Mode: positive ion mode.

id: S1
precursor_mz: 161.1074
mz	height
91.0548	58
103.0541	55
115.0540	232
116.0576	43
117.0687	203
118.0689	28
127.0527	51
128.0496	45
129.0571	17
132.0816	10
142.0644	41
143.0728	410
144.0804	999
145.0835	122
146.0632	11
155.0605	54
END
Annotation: Likely Tryptamine, NCCc1c[nH]c2ccccc12 (C10H12N2, [M+H]+). Class: Indoles and derivatives. Observed at 177 s.
Possible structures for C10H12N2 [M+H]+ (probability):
  83% Tryptamine, NCCc1c[nH]c2ccccc12
  17% other
Peak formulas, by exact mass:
  91.0548 = C7H7+ loss of C3H6N2
  103.0541 = C8H7+ loss of C2H6N2
  115.0540 = C9H7+ loss of CH6N2
  143.0728 = C10H9N+•
  144.0804 = C10H10N+ loss of NH3

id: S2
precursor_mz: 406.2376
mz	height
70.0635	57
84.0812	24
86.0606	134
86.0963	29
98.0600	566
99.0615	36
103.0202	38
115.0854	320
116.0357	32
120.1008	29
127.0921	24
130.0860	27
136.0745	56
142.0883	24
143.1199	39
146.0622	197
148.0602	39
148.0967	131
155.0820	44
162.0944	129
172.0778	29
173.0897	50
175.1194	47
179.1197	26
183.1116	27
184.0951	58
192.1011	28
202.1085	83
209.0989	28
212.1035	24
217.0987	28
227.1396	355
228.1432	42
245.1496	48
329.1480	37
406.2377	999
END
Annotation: By mass alone: 155.0820 C7H11N2O2+, 148.0967 C6H14NO3+, 98.0600 C5H8NO+, 86.0963 C5H12N+, 86.0606 C4H8NO+. Formula: undetermined. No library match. Observed at 181 s.

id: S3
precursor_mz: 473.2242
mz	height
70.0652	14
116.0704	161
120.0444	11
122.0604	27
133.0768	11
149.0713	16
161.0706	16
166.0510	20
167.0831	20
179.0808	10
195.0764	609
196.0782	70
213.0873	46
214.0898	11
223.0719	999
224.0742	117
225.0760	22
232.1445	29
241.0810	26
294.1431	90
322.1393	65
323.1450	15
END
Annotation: Tentative composition C20H33N4O9+. Another ion of the same compound would help confirm this. Observed at 182 s.
Peak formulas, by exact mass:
  116.0704 = C5H10NO2+
  195.0764 = C9H11N2O3+
  213.0873 = C9H13N2O4+
  223.0719 = C10H11N2O4+
  322.1393 = C15H20N3O5+

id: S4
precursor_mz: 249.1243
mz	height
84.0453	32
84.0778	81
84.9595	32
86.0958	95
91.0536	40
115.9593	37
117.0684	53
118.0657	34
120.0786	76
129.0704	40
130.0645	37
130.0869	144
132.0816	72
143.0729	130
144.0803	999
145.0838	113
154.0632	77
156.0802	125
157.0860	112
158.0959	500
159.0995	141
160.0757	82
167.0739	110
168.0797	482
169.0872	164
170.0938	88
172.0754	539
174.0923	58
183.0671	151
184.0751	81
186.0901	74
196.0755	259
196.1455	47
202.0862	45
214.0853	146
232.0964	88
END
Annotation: C13H17N2O3+; most likely C13H16N2O3 as [M+H]+. No structure assigned. Observed at 182 s.
Possible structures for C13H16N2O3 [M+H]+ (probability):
  26% 2-amino-3-[2-(2-hydroxyethyl)-1H-indol-3-yl]propanoic acid, NC(Cc1c(CCO)[nH]c2ccccc12)C(=O)O
  6% NC(CC12COCC1Nc1ccccc12)C(=O)O
  4% NC(CC12CCOC1Nc1ccccc12)C(=O)O
  4% NC(CC12OCCC1Nc1ccccc12)C(=O)O
  60% other
Peak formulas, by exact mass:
  86.0958 = C5H12N+
  91.0536 = C7H7+
  130.0869 = C6H12NO2+
  132.0816 = C9H10N+
  143.0729 = C10H9N+•
  144.0803 = C10H10N+
  156.0802 = C11H10N+ loss of C2H7NO3
  157.0860 = C8H13O3+ loss of C5H4N2
  158.0959 = C11H12N+ loss of C2H5NO3
  160.0757 = C10H10NO+ loss of C3H7NO2
  168.0797 = C12H10N+ loss of CH7NO3
  172.0754 = C11H10NO+ loss of C2H7NO2
  183.0671 = C12H9NO+•
  184.0751 = C12H10NO+ loss of CH7NO2
  196.0755 = C13H10NO+ loss of 2 H2O + NH3
  202.0862 = C12H12NO2+ loss of CH5NO
  214.0853 = C13H12NO2+ loss of H2O + NH3
  232.0964 = C13H14NO3+ loss of NH3

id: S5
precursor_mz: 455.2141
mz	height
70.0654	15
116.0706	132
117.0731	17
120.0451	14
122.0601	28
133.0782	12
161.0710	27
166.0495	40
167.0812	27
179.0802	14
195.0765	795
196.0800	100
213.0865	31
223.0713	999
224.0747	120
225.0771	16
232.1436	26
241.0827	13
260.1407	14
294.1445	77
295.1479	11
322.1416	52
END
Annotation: Tentative composition C20H31N4O8+. Another ion of the same compound would help confirm this. Observed at 185 s.
Peak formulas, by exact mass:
  116.0706 = C5H10NO2+
  195.0765 = C9H11N2O3+
  223.0713 = C10H11N2O4+
  294.1445 = C14H20N3O4+

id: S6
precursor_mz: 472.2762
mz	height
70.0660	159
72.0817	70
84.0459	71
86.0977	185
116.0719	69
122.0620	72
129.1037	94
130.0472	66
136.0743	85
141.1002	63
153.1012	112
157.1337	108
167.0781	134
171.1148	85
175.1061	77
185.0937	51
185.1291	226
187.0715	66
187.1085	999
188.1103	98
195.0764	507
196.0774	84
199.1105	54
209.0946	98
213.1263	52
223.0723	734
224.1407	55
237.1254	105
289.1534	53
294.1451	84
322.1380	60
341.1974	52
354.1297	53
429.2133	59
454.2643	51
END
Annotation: C21H38N5O7+; most likely C21H37N5O7 as [M+H]+. No structure assigned. This scan alone may not settle the call. Observed at 189 s.
Peak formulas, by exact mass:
  70.0660 = C4H8N+
  72.0817 = C4H10N+
  157.1337 = C8H17N2O+
  185.1291 = C9H17N2O2+
  187.0715 = C7H11N2O4+
  187.1085 = C8H15N2O3+
  195.0764 = C9H11N2O3+
  237.1254 = C15H15N3+•
  294.1451 = C14H20N3O4+
  341.1974 = C19H25N4O2+
  454.2643 = C21H36N5O6+ loss of H2O

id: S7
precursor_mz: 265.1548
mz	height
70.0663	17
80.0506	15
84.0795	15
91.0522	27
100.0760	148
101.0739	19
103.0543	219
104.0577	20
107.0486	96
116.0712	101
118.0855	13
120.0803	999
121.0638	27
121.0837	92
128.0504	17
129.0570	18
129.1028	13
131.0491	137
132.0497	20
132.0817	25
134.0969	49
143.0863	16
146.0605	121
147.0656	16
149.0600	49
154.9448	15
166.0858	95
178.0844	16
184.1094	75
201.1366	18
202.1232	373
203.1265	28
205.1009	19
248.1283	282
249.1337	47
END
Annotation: Likely 2-(5-aminopentanoylamino)-3-phenylpropanoic acid, NCCCCC(=O)NC(Cc1ccccc1)C(=O)O (C14H20N2O3, [M+H]+). Class: Carboxylic acids and derivatives. Observed at 193 s.
Possible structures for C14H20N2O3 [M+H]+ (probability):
  73% 2-(5-aminopentanoylamino)-3-phenylpropanoic acid, NCCCCC(=O)NC(Cc1ccccc1)C(=O)O
  27% other
Peak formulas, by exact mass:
  100.0760 = C5H10NO+
  103.0543 = C8H7+
  107.0486 = C7H7O+
  116.0712 = C5H10NO2+
  120.0803 = C8H10N+ phenylalanine immonium
  131.0491 = C9H7O+
  134.0969 = C9H12N+
  146.0605 = C9H8NO+
  149.0600 = C9H9O2+
  166.0858 = C9H12NO2+ loss of C5H9NO
  202.1232 = C13H16NO+ loss of CH5NO2
  248.1283 = C14H18NO3+ loss of NH3

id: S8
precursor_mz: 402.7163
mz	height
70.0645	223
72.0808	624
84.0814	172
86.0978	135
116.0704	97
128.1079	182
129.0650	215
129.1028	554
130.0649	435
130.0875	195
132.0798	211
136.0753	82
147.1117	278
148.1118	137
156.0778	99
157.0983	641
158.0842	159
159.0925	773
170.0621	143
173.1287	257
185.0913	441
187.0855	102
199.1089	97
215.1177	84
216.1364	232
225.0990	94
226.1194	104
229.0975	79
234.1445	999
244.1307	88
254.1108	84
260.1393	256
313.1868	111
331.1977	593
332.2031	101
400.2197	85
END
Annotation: By mass alone: 173.1287 C8H17N2O2+, 148.1118 C10H14N+, 136.0753 C8H10NO+, 130.0649 C9H8N+, 116.0704 C5H10NO2+, 72.0808 C4H10N+, 70.0645 C4H8N+. Commonly read as 130.0649 (indole methylene), 70.0645 (proline immonium), though other structures fit. Formula: undetermined. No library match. Observed at 195 s.

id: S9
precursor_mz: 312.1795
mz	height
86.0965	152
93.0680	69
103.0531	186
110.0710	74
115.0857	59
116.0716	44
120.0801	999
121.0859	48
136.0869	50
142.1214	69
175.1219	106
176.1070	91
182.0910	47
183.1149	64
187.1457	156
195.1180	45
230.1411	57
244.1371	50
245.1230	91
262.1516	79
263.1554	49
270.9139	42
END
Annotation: By mass alone: 136.0869 C7H10N3+, 120.0801 C8H10N+, 110.0710 C5H8N3+, 86.0965 C5H12N+. Commonly read as 120.0801 (phenylalanine immonium), 86.0965 (leucine or isoleucine immonium), though other structures fit. Formula: undetermined. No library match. Observed at 197 s.

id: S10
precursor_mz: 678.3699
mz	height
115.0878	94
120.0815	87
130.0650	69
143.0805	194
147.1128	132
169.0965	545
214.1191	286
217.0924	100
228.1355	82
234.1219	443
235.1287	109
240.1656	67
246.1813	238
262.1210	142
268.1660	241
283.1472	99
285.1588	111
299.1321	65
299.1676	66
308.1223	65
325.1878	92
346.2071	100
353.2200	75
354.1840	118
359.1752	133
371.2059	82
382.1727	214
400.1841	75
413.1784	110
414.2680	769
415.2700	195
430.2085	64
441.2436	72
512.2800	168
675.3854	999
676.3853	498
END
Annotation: By mass alone: 147.1128 C6H15N2O2+, 130.0650 C9H8N+. Formula: undetermined. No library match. Observed at 197 s.

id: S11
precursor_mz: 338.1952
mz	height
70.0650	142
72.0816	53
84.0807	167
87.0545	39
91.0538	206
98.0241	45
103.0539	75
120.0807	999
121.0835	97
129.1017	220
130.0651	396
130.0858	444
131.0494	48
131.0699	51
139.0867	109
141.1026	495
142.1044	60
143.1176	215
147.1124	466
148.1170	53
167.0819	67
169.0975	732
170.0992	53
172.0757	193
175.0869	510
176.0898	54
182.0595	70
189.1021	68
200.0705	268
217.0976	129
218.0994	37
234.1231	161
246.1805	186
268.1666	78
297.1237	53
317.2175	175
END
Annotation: By mass alone: 147.1124 C6H15N2O2+, 143.1176 C7H15N2O+, 141.1026 C7H13N2O+, 139.0867 C7H11N2O+, 130.0651 C9H8N+, 120.0807 C8H10N+, 103.0539 C8H7+, 91.0538 C7H7+, 84.0807 C5H10N+, 70.0650 C4H8N+. Commonly read as 130.0651 (indole methylene), 120.0807 (phenylalanine immonium), 91.0538 (benzyl or tropylium), though other structures fit. Formula: undetermined. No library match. Observed at 199 s.

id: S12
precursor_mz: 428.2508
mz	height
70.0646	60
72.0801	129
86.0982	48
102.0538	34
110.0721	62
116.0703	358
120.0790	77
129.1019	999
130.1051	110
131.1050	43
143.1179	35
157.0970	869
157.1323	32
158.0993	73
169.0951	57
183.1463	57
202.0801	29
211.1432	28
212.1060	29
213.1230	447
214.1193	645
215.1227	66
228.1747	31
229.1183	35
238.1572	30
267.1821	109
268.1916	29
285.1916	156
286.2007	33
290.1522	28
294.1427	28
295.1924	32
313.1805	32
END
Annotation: [M+H]+ of C19H33N5O6; a weak lead is CC(C)C(NC(=O)CN)C(=O)NCC(=O)NC(C(=O)N1CCCC1C(=O)O)C(C)C or something close to it. Observed at 200 s.
Possible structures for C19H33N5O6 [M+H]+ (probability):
  60% CC(C)C(NC(=O)CN)C(=O)NCC(=O)NC(C(=O)N1CCCC1C(=O)O)C(C)C
  40% other
Peak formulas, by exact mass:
  70.0646 = C4H8N+
  72.0801 = C4H10N+
  110.0721 = C5H8N3+
  116.0703 = C5H10NO2+
  129.1019 = C6H13N2O+
  157.0970 = C7H13N2O2+
  213.1230 = C10H17N2O3+
  214.1193 = C9H16N3O3+
  267.1821 = C13H23N4O2+
  285.1916 = C13H25N4O3+

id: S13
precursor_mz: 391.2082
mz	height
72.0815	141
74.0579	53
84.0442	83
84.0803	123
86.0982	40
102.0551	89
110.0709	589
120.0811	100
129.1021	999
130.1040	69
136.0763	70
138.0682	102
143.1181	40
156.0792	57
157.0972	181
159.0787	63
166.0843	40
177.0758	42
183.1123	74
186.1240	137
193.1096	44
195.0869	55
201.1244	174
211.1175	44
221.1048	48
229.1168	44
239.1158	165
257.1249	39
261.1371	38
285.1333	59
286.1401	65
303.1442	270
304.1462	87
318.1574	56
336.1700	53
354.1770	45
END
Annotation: Tentative composition C17H31N2O8+. This spectrum alone may not be enough to confirm it. Observed at 200 s.
Peak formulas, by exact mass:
  72.0815 = C4H10N+
  84.0442 = C4H6NO+
  84.0803 = C5H10N+
  102.0551 = C4H8NO2+
  120.0811 = C8H10N+
  129.1021 = C6H13N2O+
  136.0763 = C8H10NO+
  138.0682 = C8H10O2+•
  157.0972 = C7H13N2O2+
  177.0758 = C7H13O5+
  183.1123 = C9H15N2O2+
  195.0869 = C7H15O6+
  211.1175 = C8H19O6+
  239.1158 = C12H17NO4+•
  285.1333 = C14H21O6+
  303.1442 = C14H23O7+ loss of C3H8N2O

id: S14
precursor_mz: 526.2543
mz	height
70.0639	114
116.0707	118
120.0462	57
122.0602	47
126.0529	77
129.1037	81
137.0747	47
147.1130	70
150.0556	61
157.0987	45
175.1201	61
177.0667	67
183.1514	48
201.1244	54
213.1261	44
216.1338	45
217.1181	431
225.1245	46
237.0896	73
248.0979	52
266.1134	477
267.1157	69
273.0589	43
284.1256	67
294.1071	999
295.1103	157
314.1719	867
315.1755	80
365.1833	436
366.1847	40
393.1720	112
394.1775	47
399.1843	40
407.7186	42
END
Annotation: By mass alone: 147.1130 C6H15N2O2+, 116.0707 C5H10NO2+. Formula: undetermined. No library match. Observed at 202 s.

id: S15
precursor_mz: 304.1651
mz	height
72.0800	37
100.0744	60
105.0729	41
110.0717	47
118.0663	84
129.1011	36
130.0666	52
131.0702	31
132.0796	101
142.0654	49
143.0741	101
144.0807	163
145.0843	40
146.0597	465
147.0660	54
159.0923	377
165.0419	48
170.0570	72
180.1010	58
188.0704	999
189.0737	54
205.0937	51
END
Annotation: [M+H]+ of C16H21N3O3; a weak lead is Val-trp, CC(C)C(N)C(=O)NC(Cc1c[nH]c2ccccc12)C(=O)O or something close to it. Class: Carboxylic acids and derivatives. Observed at 202 s.
Possible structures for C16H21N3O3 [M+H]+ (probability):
  62% Val-trp, CC(C)C(N)C(=O)NC(Cc1c[nH]c2ccccc12)C(=O)O
  7% 2-(2-aminopentanoylamino)-3-(1H-indol-3-yl)propanoic acid, CCCC(N)C(=O)NC(Cc1c[nH]c2ccccc12)C(=O)O
  4% tryptophylvaline, CC(C)C(NC(=O)C(N)Cc1c[nH]c2ccccc12)C(=O)O
  27% other
Peak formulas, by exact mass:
  110.0717 = C5H8N3+
  142.0654 = C10H8N+
  144.0807 = C10H10N+
  146.0597 = C9H8NO+
  159.0923 = C10H11N2+
  180.1010 = C10H14NO2+
  188.0704 = C11H10NO2+

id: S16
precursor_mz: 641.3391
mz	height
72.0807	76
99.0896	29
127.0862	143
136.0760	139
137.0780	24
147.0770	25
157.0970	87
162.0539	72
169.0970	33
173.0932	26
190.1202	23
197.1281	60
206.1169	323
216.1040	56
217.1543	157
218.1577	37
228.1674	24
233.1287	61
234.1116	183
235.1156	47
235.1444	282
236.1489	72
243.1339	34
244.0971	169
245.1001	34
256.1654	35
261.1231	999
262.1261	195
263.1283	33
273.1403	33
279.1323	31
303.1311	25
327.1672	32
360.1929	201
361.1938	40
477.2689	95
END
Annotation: By mass alone: 157.0970 C7H13N2O2+, 136.0760 C8H10NO+, 127.0862 C6H11N2O+, 72.0807 C4H10N+. Formula: undetermined. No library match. Observed at 203 s.

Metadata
Source: Acinonyx jubatus
Acquired on: maXis
Study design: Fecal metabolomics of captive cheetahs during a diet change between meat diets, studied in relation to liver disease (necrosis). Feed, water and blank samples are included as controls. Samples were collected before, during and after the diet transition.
Time: Pre-transition
Treatment: diet change to new meat diet
Health: healthy
Material: feces
Method: C18 positive ESI maXis
Study: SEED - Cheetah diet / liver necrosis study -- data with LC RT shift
